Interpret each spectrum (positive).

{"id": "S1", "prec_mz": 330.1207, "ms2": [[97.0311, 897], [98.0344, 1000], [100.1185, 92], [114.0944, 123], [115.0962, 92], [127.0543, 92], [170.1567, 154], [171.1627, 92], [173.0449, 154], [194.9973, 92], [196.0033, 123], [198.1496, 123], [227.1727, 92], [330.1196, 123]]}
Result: Small ions: 98.0344 C3H4N3O+. Elutes at 354 s.

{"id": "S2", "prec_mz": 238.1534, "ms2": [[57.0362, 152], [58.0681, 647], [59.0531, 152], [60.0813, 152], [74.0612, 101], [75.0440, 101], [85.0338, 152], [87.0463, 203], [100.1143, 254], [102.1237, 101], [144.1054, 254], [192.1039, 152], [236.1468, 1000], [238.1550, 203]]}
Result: Small ions: 100.1143 C6H14N+, 75.0440 C3H7O2+, 74.0612 C3H8NO+, 60.0813 C3H10N+. Elutes at 354 s.

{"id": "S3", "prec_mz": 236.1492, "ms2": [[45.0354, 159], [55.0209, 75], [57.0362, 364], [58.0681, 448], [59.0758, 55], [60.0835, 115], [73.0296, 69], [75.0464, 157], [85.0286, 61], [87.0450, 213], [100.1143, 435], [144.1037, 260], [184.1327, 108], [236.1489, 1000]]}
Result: Best ion formula, uncertain: C10H22NO5+. This spectrum alone may not be enough to confirm it. Elutes at 354 s.

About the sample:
Organism: Haliotis discus hannai
Instrument: ABI Sciex 5600 TripleTOF
Study design: Juvenile Pacific abalone were acclimated at 10 °C or 30 °C for 62 days, then exposed to acute 31 °C heat stress. Hepatopancreas metabolomes were compared before and after heat exposure to study metabolic adaptation to heat.
Material: hepatopancreas
Treatment: 31 °C acute heat for 3 hours
Acclimation: 30 °C for 62 days
Method: positive ion mode, HILIC
Sample metadata: chromatography: HILIC; Acquity UPLC BEH Amide (100 x 2.1mm, 1.7µm)
Data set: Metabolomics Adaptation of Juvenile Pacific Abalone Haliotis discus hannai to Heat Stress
